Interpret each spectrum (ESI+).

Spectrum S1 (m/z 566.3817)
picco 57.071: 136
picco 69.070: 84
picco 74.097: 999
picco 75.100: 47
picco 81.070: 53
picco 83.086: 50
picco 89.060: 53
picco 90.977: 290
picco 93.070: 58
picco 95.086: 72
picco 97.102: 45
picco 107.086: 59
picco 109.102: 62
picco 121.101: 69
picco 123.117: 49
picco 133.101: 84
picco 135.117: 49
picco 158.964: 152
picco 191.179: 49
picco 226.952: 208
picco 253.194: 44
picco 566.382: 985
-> Ranked ion formulas (unconfirmed): C28H57NO8P+ (score 0.45, explains 62%). Low-mass fragments fit 109.102 C8H13+, 107.086 C8H11+, 95.086 C7H11+, 93.070 C7H9+, 89.060 C4H9O2+, 83.086 C6H11+, 81.070 C6H9+, 74.097 C4H12N+, 69.070 C5H9+. RT = 9.9 min

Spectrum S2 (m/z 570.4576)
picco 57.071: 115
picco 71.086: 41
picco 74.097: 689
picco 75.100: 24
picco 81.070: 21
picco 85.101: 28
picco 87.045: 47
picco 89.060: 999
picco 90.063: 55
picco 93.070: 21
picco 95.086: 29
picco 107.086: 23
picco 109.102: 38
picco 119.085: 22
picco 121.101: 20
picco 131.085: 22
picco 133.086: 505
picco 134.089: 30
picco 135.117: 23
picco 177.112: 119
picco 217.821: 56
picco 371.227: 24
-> Ion formula probably C29H64NO9+. RT = 9.9 min.
Peak formulas, by exact mass: 177.112 C8H17O4+ | 89.060 C4H9O2+ | 87.045 C4H7O2+ | 71.086 C5H11+ | 57.071 C4H9+

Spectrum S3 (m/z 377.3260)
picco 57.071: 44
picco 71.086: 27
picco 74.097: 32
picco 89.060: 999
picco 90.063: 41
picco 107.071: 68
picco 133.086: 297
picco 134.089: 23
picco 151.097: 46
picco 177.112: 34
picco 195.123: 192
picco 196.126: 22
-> [M+H]+ of C21H44O5; a weak lead is 2-[2-[2-(2-tridecoxyethoxy)ethoxy]ethoxy]ethanol, CCCCCCCCCCCCCOCCOCCOCCOCCO or something close to it. RT = 9.9 min.
Structure candidates for C21H44O5 [M+H]+, most likely first: 0.57 2-[2-[2-(2-tridecoxyethoxy)ethoxy]ethoxy]ethanol, CCCCCCCCCCCCCOCCOCCOCCOCCO | 0.43 something else
Peak formulas, by exact mass: 195.123 C8H19O5+ (C13H26 lost) | 151.097 C6H15O4+ | 107.071 C4H11O3+ | 57.071 C4H9+

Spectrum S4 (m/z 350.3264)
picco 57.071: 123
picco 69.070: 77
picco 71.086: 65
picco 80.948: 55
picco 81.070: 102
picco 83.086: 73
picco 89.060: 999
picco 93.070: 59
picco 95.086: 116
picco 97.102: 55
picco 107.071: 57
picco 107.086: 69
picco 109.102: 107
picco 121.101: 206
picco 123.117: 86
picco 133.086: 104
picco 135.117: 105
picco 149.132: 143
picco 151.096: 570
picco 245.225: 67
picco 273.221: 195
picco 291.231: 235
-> Ion formula probably C19H44NO4+. RT = 9.9 min.
Structure candidates for C19H40O4 [M+NH4]+, most likely first: 0.48 2-[2-(2-tridecoxyethoxy)ethoxy]ethanol, CCCCCCCCCCCCCOCCOCCOCCO | 0.52 something else
Peak formulas, by exact mass: 151.096 C6H15O4+ (C13H29N lost) | 149.132 C11H17+ | 135.117 C10H15+ | 123.117 C9H15+ | 109.102 C8H13+ | 107.086 C8H11+ | 107.071 C4H11O3+ | 97.102 C7H13+ | 95.086 C7H11+ | 93.070 C7H9+ | 83.086 C6H11+ | 81.070 C6H9+ | 71.086 C5H11+ | 69.070 C5H9+ | 57.071 C4H9+

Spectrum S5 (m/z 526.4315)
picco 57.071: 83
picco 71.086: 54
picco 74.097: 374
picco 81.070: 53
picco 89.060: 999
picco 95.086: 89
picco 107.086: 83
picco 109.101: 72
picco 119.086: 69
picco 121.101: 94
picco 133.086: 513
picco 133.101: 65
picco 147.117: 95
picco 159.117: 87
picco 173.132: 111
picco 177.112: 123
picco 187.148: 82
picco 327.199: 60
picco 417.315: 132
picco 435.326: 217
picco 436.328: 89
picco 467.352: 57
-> Ion formula C27H60NO8+; adduct and structure open. A better scan would help confirm this. RT = 9.9 min.
Peak formulas, by exact mass: 187.148 C14H19+ | 173.132 C13H17+ | 159.117 C12H15+ | 147.117 C11H15+ | 119.086 C9H11+ | 109.101 C8H13+ | 107.086 C8H11+ | 95.086 C7H11+ | 81.070 C6H9+ | 71.086 C5H11+ | 57.071 C4H9+

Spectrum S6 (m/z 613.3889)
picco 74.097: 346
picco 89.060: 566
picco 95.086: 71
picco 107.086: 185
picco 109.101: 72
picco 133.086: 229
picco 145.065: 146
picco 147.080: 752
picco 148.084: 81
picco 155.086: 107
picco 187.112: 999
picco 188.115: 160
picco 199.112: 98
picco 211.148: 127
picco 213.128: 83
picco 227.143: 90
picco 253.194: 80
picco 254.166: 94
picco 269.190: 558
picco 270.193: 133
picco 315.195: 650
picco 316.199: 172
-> Low-mass fragments fit 155.086 C12H11+, 147.080 C10H11O+, 109.101 C8H13+, 107.086 C8H11+, 95.086 C7H11+, 89.060 C4H9O2+, 74.097 C4H12N+. Possible markers: 89.060 (polyethylene glycol unit). RT = 9.9 min

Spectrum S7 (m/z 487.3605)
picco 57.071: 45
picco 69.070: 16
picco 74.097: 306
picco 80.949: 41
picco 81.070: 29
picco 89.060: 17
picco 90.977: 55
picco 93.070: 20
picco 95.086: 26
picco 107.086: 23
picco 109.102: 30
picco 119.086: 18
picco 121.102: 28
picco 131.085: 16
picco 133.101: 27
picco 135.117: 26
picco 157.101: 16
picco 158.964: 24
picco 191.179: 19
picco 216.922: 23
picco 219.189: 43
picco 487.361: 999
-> Ion formula C25H52NaO7+; adduct and structure open. Another ion of the same compound would help confirm this. RT = 9.9 min

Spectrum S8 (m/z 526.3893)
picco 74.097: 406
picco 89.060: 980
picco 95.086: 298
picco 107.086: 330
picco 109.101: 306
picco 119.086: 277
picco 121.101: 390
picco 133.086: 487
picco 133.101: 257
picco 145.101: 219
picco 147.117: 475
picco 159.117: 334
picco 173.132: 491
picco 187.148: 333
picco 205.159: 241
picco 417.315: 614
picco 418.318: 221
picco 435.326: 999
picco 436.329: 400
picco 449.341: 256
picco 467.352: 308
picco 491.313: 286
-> Ion formula probably C33H52NO4+. RT = 9.9 min.
Peak formulas, by exact mass: 467.352 C31H47O3+ (C2H5NO lost) | 449.341 C31H45O2+ (C2H7NO2 lost) | 435.326 C30H43O2+ (C3H9NO2 lost) | 417.315 C30H41O+ (C3H11NO3 lost) | 205.159 C14H21O+ | 187.148 C14H19+ | 173.132 C13H17+ | 159.117 C12H15+ | 147.117 C11H15+ | 145.101 C11H13+ | 119.086 C9H11+ | 109.101 C8H13+ | 107.086 C8H11+ | 95.086 C7H11+ | 74.097 C4H12N+

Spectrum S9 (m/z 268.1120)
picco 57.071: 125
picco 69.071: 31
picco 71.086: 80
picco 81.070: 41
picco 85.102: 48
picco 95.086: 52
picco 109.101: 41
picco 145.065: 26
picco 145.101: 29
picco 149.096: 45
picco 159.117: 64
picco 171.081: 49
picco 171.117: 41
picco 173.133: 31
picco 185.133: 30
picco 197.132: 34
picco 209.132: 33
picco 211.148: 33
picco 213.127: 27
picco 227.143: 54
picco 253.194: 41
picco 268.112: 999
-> Low-mass fragments fit 173.133 C13H17+, 149.096 C10H13O+, 145.101 C11H13+, 145.065 C10H9O+, 109.101 C8H13+, 95.086 C7H11+, 85.102 C6H13+, 81.070 C6H9+. RT = 9.9 min

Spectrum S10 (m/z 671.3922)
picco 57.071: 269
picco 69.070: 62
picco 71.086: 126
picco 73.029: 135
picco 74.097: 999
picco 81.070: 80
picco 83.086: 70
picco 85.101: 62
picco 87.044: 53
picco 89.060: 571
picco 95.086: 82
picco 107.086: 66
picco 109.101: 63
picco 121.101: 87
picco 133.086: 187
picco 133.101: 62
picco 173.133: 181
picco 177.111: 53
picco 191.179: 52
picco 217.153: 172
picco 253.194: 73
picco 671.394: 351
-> Low-mass fragments fit 173.133 C13H17+, 109.101 C8H13+, 107.086 C8H11+, 95.086 C7H11+, 89.060 C4H9O2+, 87.044 C4H7O2+, 85.101 C6H13+, 83.086 C6H11+, 81.070 C6H9+, 71.086 C5H11+, 69.070 C5H9+. Possible markers: 89.060 (polyethylene glycol unit). RT = 9.9 min

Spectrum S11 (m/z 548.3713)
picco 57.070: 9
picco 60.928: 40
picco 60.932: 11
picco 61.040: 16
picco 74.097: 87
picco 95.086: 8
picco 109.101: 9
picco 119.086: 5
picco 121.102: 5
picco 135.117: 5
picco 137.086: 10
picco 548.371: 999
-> Low-mass fragments fit 135.117 C10H15+, 119.086 C9H11+, 109.101 C8H13+, 95.086 C7H11+, 74.097 C4H12N+. RT = 9.9 min

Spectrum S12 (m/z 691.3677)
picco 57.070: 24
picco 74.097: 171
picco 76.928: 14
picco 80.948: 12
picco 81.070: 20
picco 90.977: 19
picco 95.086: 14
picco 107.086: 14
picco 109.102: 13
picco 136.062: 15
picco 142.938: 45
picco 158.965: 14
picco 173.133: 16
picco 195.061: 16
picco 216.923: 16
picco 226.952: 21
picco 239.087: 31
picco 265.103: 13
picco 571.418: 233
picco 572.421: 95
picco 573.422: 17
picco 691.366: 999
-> Low-mass fragments fit 173.133 C13H17+, 136.062 C5H6N5+, 109.102 C8H13+, 107.086 C8H11+, 95.086 C7H11+, 81.070 C6H9+. RT = 9.9 min

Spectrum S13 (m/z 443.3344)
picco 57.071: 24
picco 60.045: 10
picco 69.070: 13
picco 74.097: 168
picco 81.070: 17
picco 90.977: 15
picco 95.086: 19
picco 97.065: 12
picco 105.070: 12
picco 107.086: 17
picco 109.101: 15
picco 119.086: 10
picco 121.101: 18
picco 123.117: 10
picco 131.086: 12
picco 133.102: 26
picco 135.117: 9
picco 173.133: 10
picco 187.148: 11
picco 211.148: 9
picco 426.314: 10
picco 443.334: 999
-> Ion formula C23H48NaO6+; adduct and structure open. Another ion of the same compound would help confirm this. RT = 10.0 min

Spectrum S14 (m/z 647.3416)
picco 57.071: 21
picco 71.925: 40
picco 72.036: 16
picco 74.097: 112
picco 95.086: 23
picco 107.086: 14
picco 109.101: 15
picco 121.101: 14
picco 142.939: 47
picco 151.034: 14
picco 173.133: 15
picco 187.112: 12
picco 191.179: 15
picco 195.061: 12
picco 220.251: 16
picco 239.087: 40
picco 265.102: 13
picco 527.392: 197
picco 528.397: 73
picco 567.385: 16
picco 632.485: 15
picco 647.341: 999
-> Low-mass fragments fit 173.133 C13H17+, 109.101 C8H13+, 107.086 C8H11+, 95.086 C7H11+. RT = 10.0 min

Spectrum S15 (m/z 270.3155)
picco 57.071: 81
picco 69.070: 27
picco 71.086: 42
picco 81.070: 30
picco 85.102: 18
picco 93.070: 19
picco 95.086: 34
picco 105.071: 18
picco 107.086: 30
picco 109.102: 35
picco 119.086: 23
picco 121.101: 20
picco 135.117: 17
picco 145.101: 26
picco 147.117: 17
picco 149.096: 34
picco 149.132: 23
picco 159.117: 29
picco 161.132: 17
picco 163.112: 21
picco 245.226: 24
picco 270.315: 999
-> Ion formula probably C18H40N+. RT = 10.0 min

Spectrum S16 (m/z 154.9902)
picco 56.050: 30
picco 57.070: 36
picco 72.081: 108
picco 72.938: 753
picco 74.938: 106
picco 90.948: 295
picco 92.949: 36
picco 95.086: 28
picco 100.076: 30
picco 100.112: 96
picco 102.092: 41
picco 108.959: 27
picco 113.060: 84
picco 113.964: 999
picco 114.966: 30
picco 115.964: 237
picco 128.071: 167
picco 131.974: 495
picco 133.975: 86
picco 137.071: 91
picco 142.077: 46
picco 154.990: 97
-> Reads as inorganic or metal-containing ion. RT = 10.0 min

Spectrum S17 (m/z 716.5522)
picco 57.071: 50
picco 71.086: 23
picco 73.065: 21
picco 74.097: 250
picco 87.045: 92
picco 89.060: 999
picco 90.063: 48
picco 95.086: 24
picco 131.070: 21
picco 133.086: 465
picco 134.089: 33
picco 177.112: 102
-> Ion formula probably C36H78NO12+. Likely class: Organooxygen compounds. RT = 10.0 min.
Peak formulas, by exact mass: 177.112 C8H17O4+ | 89.060 C4H9O2+ | 87.045 C4H7O2+ | 57.071 C4H9+

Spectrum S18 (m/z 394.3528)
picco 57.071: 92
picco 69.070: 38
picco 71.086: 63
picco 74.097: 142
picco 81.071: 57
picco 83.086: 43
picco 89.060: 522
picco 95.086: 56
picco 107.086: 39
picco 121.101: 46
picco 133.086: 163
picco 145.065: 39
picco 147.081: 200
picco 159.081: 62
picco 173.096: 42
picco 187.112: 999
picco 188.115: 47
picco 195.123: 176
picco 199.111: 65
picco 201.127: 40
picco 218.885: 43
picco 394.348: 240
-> Ion formula C21H48NO5+; adduct and structure open. A better scan would help confirm this. RT = 10.0 min

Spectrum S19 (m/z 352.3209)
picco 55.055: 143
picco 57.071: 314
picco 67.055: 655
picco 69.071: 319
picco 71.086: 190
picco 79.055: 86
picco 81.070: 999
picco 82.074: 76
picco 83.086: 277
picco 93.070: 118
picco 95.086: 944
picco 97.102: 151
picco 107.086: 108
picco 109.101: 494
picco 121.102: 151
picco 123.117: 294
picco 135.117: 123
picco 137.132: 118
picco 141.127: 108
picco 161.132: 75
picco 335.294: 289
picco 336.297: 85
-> A weak lead: FA 22:3, C22H38O2, [M+NH4]+. RT = 10.0 min.
Peak formulas, by exact mass: 335.294 C22H39O2+ (NH3 lost) | 161.132 C12H17+ (C10H25NO2 lost) | 141.127 C9H17O+ | 137.132 C10H17+ | 135.117 C10H15+ | 123.117 C9H15+ | 109.101 C8H13+ | 107.086 C8H11+ | 97.102 C7H13+ | 95.086 C7H11+ | 93.070 C7H9+ | 83.086 C6H11+ | 81.070 C6H9+ | 79.055 C6H7+ | 71.086 C5H11+ | 69.071 C5H9+ | 67.055 C5H7+ | 57.071 C4H9+ | 55.055 C4H7+

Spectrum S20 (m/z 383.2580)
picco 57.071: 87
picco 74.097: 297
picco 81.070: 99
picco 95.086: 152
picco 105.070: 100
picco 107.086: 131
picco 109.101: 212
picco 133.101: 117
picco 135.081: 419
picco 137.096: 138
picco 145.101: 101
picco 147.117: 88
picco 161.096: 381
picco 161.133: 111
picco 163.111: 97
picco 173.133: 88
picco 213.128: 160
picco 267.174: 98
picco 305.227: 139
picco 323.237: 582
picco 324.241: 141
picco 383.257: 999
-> Ion formula probably C25H35O3+. RT = 10.0 min.
Structure candidates for C25H36O4 [M+H-H2O]+, most likely first: 0.25 Ophiobolin A, CC(C)=CC1CC(C)C2(CCC3(C)CC4C(C(=O)CC4(C)O)C(C=O)=CCC32)O1 | 0.75 something else
Peak formulas, by exact mass: 383.257 precursor | 323.237 C23H31O+ (C2H4O2 lost) | 305.227 C23H29+ (C2H6O3 lost) | 267.174 C19H23O+ (C6H12O2 lost) | 213.128 C15H17O+ (C10H18O2 lost) | 173.133 C13H17+ | 163.111 C11H15O+ | 161.133 C12H17+ | 161.096 C11H13O+ | 147.117 C11H15+ | 145.101 C11H13+ | 137.096 C9H13O+ | 135.081 C9H11O+ | 109.101 C8H13+ | 107.086 C8H11+ | 105.070 C8H9+ | 95.086 C7H11+ | 81.070 C6H9+ | 57.071 C4H9+

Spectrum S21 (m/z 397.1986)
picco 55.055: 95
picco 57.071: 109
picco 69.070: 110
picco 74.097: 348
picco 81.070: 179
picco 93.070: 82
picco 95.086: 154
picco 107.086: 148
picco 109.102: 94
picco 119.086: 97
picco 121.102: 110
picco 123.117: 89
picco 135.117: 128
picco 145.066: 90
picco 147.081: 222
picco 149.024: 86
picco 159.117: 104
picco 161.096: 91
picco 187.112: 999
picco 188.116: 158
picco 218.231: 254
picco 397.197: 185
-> Ion formula probably C22H30NaO5+. RT = 10.0 min.
Peak formulas, by exact mass: 397.197 precursor | 187.112 C13H15O+ | 161.096 C11H13O+ | 159.117 C12H15+ | 149.024 C8H5O3+ | 147.081 C10H11O+ | 145.066 C10H9O+ | 135.117 C10H15+ | 123.117 C9H15+ | 119.086 C9H11+ | 109.102 C8H13+ | 107.086 C8H11+ | 95.086 C7H11+ | 93.070 C7H9+ | 81.070 C6H9+ | 69.070 C5H9+ | 57.071 C4H9+ | 55.055 C4H7+

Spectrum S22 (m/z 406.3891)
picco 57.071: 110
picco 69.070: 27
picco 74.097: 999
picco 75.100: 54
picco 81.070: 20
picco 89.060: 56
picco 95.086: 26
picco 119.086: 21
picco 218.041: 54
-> Ion formula probably C23H52NO4+. RT = 10.0 min.
Peak formulas, by exact mass: 57.071 C4H9+

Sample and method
Source given for the study: environmental samples
Instrument: Q Exactive HF
Preparation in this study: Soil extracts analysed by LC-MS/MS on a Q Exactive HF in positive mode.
Setting: forest
Material: forest soil
Method: positive mode LC-MS/MS, Q Exactive HF
Dataset: Tuebingen Forest Soil Meta-Metabolome
Repository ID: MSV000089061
